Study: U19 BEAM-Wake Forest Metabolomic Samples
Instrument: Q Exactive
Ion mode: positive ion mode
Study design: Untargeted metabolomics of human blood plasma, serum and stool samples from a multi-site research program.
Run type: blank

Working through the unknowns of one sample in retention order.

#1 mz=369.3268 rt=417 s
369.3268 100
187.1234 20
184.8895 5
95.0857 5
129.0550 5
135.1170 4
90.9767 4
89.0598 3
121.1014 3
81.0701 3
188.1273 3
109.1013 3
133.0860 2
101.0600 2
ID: Tentative composition C25H41N2+. This scan alone may not settle the call.
Peak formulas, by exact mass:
81.0701: C6H9+
95.0857: C7H11+
109.1013: C8H13+
121.1014: C9H13+
135.1170: C10H15+
187.1234: C12H15N2+
369.3268: precursor

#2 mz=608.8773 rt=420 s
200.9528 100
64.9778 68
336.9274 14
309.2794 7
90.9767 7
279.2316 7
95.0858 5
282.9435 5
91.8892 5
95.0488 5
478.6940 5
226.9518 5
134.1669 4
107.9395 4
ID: Reads as inorganic or metal-containing ion.

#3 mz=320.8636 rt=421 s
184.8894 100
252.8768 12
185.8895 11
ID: Reads as inorganic or metal-containing ion.

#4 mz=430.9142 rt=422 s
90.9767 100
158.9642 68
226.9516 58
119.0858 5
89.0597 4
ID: Probably not a sample metabolite as such: salt cluster ion, C6H6O12Na7+.

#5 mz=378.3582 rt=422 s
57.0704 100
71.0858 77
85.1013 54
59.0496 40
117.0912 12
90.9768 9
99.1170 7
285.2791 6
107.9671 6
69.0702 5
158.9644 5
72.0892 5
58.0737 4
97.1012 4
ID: [M+NH4]+ of C21H44O4; a weak lead is 1-[1-(1-dodecoxypropan-2-yloxy)propan-2-yloxy]propan-2-ol, CCCCCCCCCCCCOCC(C)OCC(C)OCC(C)O or something close to it. Class: Organooxygen compounds.
Structure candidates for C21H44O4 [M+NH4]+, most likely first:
69% 1-[1-(1-dodecoxypropan-2-yloxy)propan-2-yloxy]propan-2-ol, CCCCCCCCCCCCOCC(C)OCC(C)OCC(C)O
8% 2-[2-(2-dodecoxypropoxy)propoxy]propan-1-ol, CCCCCCCCCCCCOC(C)COC(C)COC(C)CO
23% not listed
Peak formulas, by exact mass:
57.0704: C4H9+
59.0496: C3H7O+
69.0702: C5H9+
71.0858: C5H11+
85.1013: C6H13+
97.1012: C7H13+
99.1170: C7H15+
117.0912: C6H13O2+
285.2791: C18H37O2+ (loss of C3H11NO2)

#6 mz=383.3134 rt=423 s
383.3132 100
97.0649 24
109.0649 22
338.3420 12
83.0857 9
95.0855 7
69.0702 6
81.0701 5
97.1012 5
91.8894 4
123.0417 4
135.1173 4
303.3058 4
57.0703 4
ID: [M+Na]+ of C21H44O4; a weak lead is 1-[1-(1-dodecoxypropan-2-yloxy)propan-2-yloxy]propan-2-ol, CCCCCCCCCCCCOCC(C)OCC(C)OCC(C)O or something close to it. Class: Organooxygen compounds. This ion alone may not settle the call.
Peak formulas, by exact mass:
57.0703: C4H9+
69.0702: C5H9+
81.0701: C6H9+
83.0857: C6H11+
95.0855: C7H11+
97.0649: C6H9O+
97.1012: C7H13+
109.0649: C7H9O+
135.1173: C10H15+
383.3132: precursor

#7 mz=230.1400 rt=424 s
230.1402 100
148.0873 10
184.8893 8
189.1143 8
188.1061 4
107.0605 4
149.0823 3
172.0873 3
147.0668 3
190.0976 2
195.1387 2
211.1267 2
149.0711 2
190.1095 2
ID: Tentative composition C12H16N5+. This scan alone may not settle the call.
Peak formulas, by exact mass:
107.0605: C6H7N2+
147.0668: C7H7N4+ (loss of C5H9N)
148.0873: C8H10N3+ (loss of C4H6N2)
149.0823: C7H9N4+ (loss of C5H7N)
172.0873: C10H10N3+ (loss of C2H6N2)
188.1061: C10H12N4+•
189.1143: C10H13N4+ (loss of C2H3N)
190.1095: C9H12N5+ (loss of C3H4)
230.1402: precursor

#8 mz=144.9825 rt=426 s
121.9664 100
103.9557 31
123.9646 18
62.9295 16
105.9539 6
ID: Reads as inorganic or metal-containing ion.
